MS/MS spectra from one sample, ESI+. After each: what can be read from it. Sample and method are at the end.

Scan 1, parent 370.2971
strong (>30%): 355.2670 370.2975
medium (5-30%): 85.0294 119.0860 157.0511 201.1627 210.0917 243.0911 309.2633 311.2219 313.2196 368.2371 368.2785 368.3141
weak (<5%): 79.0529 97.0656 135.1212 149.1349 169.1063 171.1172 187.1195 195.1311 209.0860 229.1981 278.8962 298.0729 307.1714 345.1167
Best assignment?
Ion formula C21H40NO4+; adduct and structure open. This scan alone may not settle the call. Eluted at 6.7 min.

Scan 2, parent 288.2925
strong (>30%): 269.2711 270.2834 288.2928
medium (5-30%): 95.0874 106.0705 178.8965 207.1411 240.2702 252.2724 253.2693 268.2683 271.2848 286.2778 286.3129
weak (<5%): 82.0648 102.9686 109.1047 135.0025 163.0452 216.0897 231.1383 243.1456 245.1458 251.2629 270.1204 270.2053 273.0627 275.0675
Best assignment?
Ion formula C17H38NO2+; adduct and structure open. This scan alone may not settle the call. Eluted at 6.7 min.

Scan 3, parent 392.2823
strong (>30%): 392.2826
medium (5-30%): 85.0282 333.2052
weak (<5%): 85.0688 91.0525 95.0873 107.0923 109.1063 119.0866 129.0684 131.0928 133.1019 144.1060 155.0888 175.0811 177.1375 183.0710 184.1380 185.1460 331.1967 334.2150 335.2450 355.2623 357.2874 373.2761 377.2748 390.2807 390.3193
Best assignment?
Best ion formula, uncertain: C23H38NO4+. Confidence 0.59. Eluted at 6.7 min.
Annotated peaks: m/z 392.2826 precursor; m/z 333.2052 C20H29O4+ (C3H9N lost); m/z 133.1019 C10H13+; m/z 129.0684 C10H9+; m/z 119.0866 C9H11+; m/z 95.0873 C7H11+; m/z 91.0525 C7H7+; m/z 85.0282 C4H5O2+

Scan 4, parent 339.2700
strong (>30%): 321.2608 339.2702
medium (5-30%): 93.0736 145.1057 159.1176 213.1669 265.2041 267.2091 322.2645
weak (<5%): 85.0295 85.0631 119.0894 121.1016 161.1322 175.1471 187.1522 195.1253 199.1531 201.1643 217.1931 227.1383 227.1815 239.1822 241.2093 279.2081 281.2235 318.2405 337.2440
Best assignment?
Best ion formula, uncertain: C24H35O+. Confidence 0.61. Eluted at 6.8 min.
Annotated peaks: m/z 339.2702 precursor; m/z 321.2608 C24H33+ (H2O lost); m/z 281.2235 C21H29+ (C3H6O lost); m/z 279.2081 C21H27+ (C3H8O lost); m/z 267.2091 C20H27+ (C4H8O lost); m/z 227.1815 C17H23+; m/z 217.1931 C16H25+; m/z 201.1643 C15H21+; m/z 175.1471 C13H19+; m/z 161.1322 C12H17+; m/z 159.1176 C12H15+; m/z 121.1016 C9H13+; m/z 85.0631 C5H9O+

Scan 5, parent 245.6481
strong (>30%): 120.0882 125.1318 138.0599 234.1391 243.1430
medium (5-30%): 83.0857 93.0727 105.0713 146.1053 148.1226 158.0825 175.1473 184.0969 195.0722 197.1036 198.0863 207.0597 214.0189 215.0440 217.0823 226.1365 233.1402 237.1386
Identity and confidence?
Formula: undetermined. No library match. Eluted at 6.8 min.

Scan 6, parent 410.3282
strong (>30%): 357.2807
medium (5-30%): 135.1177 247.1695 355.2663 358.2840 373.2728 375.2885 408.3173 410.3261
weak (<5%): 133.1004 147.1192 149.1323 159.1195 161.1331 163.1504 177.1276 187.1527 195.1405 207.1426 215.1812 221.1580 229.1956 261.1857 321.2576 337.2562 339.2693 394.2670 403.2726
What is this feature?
Likely ChenoDeoxyCholic acid, CC(CCC(=O)O)C1CCC2C3C(O)CC4CC(O)CCC4(C)C3CCC12C or a close isomer (C24H40O4, [M+NH4]+). Class: Steroids and steroid derivatives. Confidence 0.84. Eluted at 6.8 min.
Annotated peaks: m/z 410.3261 precursor; m/z 375.2885 C24H39O3+ (H2O + NH3 lost); m/z 357.2807 C24H37O2+ (2 H2O + NH3 lost); m/z 339.2693 C24H35O+ (H9NO3 lost); m/z 161.1331 C12H17+; m/z 135.1177 C10H15+; m/z 133.1004 C10H13+
Possible structures for C24H40O4 [M+NH4]+ (probability): 0.30 Deoxycholic acid, CC(CCC(=O)O)C1CCC2C3CCC4CC(O)CCC4(C)C3CC(O)C12C; 0.09 ChenoDeoxyCholic acid, CC(CCC(=O)O)C1CCC2C3C(O)CC4CC(O)CCC4(C)C3CCC12C; 0.09 Hyodeoxycholic acid, CC(CCC(=O)O)C1CCC2C3CC(O)C4CC(O)CCC4(C)C3CCC12C; 0.05 CC(CCC(=O)O)C1CCC2C3CCC4CC(O)CCC4(C)C3C(O)CC12C; 0.47 none of these

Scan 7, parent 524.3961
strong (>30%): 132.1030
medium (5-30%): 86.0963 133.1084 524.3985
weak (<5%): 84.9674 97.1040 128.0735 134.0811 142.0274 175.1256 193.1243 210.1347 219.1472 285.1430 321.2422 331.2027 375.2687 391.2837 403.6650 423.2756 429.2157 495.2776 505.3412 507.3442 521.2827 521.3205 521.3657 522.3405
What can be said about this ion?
By mass alone: 86.0963 C5H12N+. Candidate ion formulas, none certain: C30H54NO6+, score 0.25. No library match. Eluted at 6.9 min.

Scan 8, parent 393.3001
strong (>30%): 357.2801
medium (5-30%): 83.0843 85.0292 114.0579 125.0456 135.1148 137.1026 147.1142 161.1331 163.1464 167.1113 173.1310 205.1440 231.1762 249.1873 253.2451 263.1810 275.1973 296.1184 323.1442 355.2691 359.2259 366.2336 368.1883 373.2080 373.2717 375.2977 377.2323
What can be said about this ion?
Best ion formula, uncertain: C24H41O4+. Class: Steroids and steroid derivatives. Confidence 0.86. Eluted at 6.9 min.
Annotated peaks: m/z 357.2801 C24H37O2+ (2 H2O lost); m/z 275.1973 C18H27O2+; m/z 249.1873 C16H25O2+; m/z 231.1762 C16H23O+; m/z 205.1440 C10H21O4+; m/z 173.1310 C13H17+; m/z 163.1464 C12H19+; m/z 161.1331 C12H17+; m/z 135.1148 C10H15+; m/z 85.0292 C4H5O2+; m/z 83.0843 C6H11+
Possible structures for C24H40O4 [M+H]+ (probability): 0.07 Hyodeoxycholic acid, CC(CCC(=O)O)C1CCC2C3CC(O)C4CC(O)CCC4(C)C3CCC12C; 0.05 Deoxycholic acid, CC(CCC(=O)O)C1CCC2C3CCC4CC(O)CCC4(C)C3CC(O)C12C; 0.88 none of these

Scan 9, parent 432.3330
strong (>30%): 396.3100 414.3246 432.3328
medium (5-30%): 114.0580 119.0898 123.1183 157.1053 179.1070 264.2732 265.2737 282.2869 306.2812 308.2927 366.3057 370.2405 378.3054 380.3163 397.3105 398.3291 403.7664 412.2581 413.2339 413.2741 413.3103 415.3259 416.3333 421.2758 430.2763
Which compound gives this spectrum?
Neutral losses: 2 H2O to 396.3100. Candidate ion formulas, none certain: C23H46NO6+, score 0.80. The first would be C23H45NO6 as [M+H]+. If C23H46NO6+: main product ions: 414.3246 C23H44NO5+, 396.3100 C23H42NO4+, 308.2927 C20H38NO+, 306.2812 C20H36NO+, 179.1070 C11H15O2+, 123.1183 C9H15+. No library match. Eluted at 7.0 min.

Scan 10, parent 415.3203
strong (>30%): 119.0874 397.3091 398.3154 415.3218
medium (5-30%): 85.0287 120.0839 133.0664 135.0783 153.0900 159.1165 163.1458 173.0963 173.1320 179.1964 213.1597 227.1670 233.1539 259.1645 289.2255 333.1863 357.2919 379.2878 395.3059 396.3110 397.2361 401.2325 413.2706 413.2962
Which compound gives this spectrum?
Ion formula C27H43O3+; adduct and structure open. This scan alone may not settle the call. Some main peaks are unassigned, so the spectrum may be mixed. Eluted at 7.0 min.

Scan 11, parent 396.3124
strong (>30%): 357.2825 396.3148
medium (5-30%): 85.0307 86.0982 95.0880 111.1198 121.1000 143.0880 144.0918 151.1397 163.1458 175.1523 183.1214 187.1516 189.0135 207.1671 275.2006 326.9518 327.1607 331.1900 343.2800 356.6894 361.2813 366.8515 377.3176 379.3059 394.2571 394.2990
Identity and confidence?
Best ion formula, uncertain: C23H42NO4+. This scan alone may not settle the call. Eluted at 7.1 min.

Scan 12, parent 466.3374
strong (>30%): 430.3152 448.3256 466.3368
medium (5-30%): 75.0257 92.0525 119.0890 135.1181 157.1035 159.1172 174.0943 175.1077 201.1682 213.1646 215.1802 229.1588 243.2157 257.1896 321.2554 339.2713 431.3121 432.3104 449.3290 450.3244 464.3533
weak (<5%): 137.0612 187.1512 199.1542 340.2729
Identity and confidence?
Tentatively CSCCNC(=O)CCC(C)C1CCC2C3CCC4CC(O)CCC4(C)C3CC(O)C12C or a related isomer (C27H47NO3S, [M+H]+). Class: Steroids and steroid derivatives. Confidence 0.52. Eluted at 7.1 min.
Annotated peaks: m/z 466.3368 precursor; m/z 448.3256 C27H46NO2S+ (H2O lost); m/z 430.3152 C27H44NOS+ (2 H2O lost); m/z 321.2554 C24H33+; m/z 257.1896 C18H25O+; m/z 243.2157 C15H31S+; m/z 229.1588 C16H21O+; m/z 201.1682 C12H25S+; m/z 187.1512 C11H23S+; m/z 174.0943 C8H16NOS+; m/z 159.1172 C12H15+; m/z 157.1035 C9H17S+; m/z 135.1181 C10H15+; m/z 119.0890 C6H15S+; m/z 92.0525 C3H10NS+; m/z 75.0257 C3H7S+
Possible structures for C27H47NO3S [M+H]+ (probability): 0.41 CSCCNC(=O)CCC(C)C1CCC2C3CCC4CC(O)CCC4(C)C3CC(O)C12C; 0.21 CSCCNC(=O)CCC(C)C1CCC2C3C(O)CC4CC(O)CCC4(C)C3CCC12C; 0.38 none of these

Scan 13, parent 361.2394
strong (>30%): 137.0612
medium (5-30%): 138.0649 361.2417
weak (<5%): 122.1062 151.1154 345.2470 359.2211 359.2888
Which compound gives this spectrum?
Ion formula C22H33O4+; adduct and structure open. This scan alone may not settle the call. Confidence 0.93. Eluted at 7.1 min.
Annotated peaks: m/z 137.0612 C8H9O2+

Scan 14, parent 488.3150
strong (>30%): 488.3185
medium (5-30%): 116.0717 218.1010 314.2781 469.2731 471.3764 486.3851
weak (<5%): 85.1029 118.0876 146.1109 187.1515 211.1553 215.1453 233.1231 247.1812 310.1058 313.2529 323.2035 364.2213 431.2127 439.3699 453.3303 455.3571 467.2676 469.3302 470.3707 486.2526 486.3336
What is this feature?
Ion formula C27H47NNaO3S+; adduct and structure open. This ion alone may not settle the call. Eluted at 7.1 min.

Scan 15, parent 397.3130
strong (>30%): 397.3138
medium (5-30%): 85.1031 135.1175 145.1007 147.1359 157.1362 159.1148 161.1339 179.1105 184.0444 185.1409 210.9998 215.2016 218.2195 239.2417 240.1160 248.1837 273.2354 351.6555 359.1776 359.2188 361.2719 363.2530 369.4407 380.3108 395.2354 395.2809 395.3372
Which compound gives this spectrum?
Best ion formula, uncertain: C27H41O2+. This scan alone may not settle the call. Eluted at 7.1 min.

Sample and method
Organism: Mus musculus
MS platform: maXis
Preparation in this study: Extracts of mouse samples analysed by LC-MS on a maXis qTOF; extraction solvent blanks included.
Model: MUP-uPA
Genotype: Cd8a knockout
Study: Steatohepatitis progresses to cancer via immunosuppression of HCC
